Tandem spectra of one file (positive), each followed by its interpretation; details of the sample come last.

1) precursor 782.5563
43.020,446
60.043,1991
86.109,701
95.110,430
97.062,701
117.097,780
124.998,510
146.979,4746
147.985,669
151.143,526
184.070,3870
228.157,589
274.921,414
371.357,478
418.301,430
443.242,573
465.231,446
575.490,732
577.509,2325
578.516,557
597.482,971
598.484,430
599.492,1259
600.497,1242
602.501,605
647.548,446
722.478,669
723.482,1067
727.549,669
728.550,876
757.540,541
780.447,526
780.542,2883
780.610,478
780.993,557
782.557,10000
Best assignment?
Precursor loses C3H9N to 723.482, C6H12O6 to 602.501. Small ions: 60.043 C2H6NO+. RT = 20.4 min Energy setting: 20.

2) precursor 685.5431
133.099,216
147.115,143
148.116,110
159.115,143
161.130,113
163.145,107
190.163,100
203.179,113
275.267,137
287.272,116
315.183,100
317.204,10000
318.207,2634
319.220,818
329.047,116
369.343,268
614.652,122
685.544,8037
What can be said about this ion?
C45H74NaO3+; most likely C45H74O3 as [M+Na]+. No structure assigned. Likely class: Steroids and steroid derivatives. Confidence 0.82. RT = 20.4 min Energy setting: 20.
Assigned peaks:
  685.544 C45H74NaO3+ precursor
  319.220 C18H32NaO3+
  317.204 C18H30NaO3+

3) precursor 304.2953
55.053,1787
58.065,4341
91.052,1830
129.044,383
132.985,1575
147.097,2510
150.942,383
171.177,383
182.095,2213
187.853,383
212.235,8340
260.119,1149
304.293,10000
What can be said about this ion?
Small ions: 58.065 C3H8N+, 55.053 C4H7+. RT = 20.4 min Energy setting: 20.

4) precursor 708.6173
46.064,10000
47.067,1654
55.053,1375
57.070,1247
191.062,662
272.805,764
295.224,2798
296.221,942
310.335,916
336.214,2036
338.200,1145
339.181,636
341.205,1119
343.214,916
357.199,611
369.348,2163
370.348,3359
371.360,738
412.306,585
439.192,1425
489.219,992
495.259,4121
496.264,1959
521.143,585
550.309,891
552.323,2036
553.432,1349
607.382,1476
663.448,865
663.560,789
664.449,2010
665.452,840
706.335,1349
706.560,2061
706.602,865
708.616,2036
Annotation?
Small ions: 57.070 C4H9+, 55.053 C4H7+, 46.064 C2H8N+. The spectrum may be mixed. RT = 20.4 min Energy setting: 20.

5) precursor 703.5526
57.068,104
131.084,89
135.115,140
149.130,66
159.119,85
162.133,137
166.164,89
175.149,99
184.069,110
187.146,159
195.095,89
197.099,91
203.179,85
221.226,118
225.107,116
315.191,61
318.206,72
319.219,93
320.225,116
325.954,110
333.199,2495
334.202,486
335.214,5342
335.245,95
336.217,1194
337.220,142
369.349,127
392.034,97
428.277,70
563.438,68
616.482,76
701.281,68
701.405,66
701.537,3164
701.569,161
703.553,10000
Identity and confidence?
C45H76NaO4+; most likely C45H76O4 as [M+Na]+. No structure assigned. This scan alone may not settle the call. Confidence 0.70. RT = 20.4 min Energy setting: 20.
Assigned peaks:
  703.553 C45H76NaO4+ precursor
  335.214 C18H32NaO4+
  333.199 C18H30NaO4+

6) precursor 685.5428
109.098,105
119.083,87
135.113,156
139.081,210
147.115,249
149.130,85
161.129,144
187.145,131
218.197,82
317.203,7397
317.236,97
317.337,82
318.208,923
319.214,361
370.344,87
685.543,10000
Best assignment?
C45H74NaO3+; most likely C45H74O3 as [M+Na]+. No structure assigned. Likely class: Steroids and steroid derivatives. Confidence 0.81. RT = 20.4 min Energy setting: 20.
Assigned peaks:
  685.543 C45H74NaO3+ precursor
  317.203 C18H30NaO3+

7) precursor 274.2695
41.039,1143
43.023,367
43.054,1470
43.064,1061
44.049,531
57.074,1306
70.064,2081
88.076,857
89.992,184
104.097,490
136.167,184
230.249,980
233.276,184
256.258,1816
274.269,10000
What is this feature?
Composition C16H36NO2+; not identified further. This scan alone may not settle the call. Confidence 0.98. RT = 20.4 min Energy setting: 20.
Assigned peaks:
  230.249 C14H32NO+
  43.054 C3H7+
  41.039 C3H5+

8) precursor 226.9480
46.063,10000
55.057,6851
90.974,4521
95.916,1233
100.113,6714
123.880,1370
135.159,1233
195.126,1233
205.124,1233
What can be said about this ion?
Unknown. RT = 20.4 min Energy setting: 20.

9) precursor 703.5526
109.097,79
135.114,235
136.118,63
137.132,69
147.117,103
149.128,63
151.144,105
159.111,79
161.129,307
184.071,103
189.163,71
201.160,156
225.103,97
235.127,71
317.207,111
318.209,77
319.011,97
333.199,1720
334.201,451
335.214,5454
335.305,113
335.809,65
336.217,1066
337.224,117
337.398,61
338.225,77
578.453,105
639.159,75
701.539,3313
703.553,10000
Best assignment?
C45H76NaO4+; most likely C45H76O4 as [M+Na]+. No structure assigned. This scan alone may not settle the call. Confidence 0.70. RT = 20.4 min Energy setting: 20.
Assigned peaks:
  703.553 C45H76NaO4+ precursor
  335.214 C18H32NaO4+
  333.199 C18H30NaO4+

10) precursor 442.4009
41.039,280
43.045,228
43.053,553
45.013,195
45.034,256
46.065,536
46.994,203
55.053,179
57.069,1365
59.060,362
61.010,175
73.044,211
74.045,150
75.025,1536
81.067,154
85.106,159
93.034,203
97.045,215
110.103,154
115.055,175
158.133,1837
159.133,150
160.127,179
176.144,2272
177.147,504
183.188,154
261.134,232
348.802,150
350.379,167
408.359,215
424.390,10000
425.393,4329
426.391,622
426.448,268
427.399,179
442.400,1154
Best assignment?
Precursor loses H2O to 424.390. Small ions: 57.069 C4H9+, 46.065 C2H8N+, 43.053 C3H7+. RT = 20.4 min Energy setting: 20.

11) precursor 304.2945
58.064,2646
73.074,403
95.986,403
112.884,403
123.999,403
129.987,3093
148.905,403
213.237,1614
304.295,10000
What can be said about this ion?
Composition C21H38N+; not identified further. This scan alone may not settle the call. RT = 20.4 min Energy setting: 20.

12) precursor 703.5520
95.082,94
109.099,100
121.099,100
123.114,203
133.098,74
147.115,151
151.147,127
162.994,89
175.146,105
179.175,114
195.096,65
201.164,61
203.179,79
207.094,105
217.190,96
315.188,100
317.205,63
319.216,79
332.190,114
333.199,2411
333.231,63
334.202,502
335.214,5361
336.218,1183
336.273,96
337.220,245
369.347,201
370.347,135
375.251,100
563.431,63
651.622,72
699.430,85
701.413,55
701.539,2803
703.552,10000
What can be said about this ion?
Best ion formula, uncertain: C45H76NaO4+. This scan alone may not settle the call. Confidence 0.73. RT = 20.4 min Energy setting: 20.
Assigned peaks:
  703.552 C45H76NaO4+ precursor
  335.214 C18H32NaO4+
  333.199 C18H30NaO4+

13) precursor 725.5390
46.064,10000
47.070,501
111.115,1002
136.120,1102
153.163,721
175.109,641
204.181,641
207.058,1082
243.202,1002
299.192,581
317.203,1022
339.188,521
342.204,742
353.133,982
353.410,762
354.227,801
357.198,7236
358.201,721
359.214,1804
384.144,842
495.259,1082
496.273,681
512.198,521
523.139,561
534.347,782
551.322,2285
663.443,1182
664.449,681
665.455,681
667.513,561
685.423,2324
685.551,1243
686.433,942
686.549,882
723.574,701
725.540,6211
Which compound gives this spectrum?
Small ions: 153.163 C11H21+, 111.115 C8H15+, 46.064 C2H8N+. RT = 20.4 min Energy setting: 20.

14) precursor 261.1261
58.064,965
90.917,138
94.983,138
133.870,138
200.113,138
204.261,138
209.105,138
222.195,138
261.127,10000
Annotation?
Small ions: 58.064 C3H8N+. Formula candidates: C11H21N2O3S+, score 0.10. RT = 20.4 min Energy setting: 20.

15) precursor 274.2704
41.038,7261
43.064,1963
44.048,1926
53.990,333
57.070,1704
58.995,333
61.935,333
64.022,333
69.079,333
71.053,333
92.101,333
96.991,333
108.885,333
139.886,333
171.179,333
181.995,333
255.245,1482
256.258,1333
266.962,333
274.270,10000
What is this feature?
Composition C16H36NO2+; not identified further. This scan alone may not settle the call. Confidence 0.98. RT = 20.4 min Energy setting: 20.
Assigned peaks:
  274.270 C16H36NO2+ precursor
  57.070 C4H9+
  41.038 C3H5+

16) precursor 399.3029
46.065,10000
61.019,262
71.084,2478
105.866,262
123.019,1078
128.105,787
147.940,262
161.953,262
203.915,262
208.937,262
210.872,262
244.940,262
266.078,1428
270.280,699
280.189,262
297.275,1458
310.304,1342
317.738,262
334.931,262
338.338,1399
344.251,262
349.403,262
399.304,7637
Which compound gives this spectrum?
Small ions: 71.084 C5H11+, 46.065 C2H8N+. RT = 20.4 min Energy setting: 20.

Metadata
Species: Homo sapiens
Acquired on: Bruker TIMS tof MS
Study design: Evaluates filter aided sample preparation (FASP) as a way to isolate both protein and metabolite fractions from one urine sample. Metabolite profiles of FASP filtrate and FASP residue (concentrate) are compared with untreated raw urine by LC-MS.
This injection: material: urine; extract: untreated raw urine; factor: Metabolite peak Area; chromatography: Reversed phase; Bruker Intensity Solo 1.8 C18-2 (2.1 × 100 mm 1.8 μm 90 Å)
Dataset: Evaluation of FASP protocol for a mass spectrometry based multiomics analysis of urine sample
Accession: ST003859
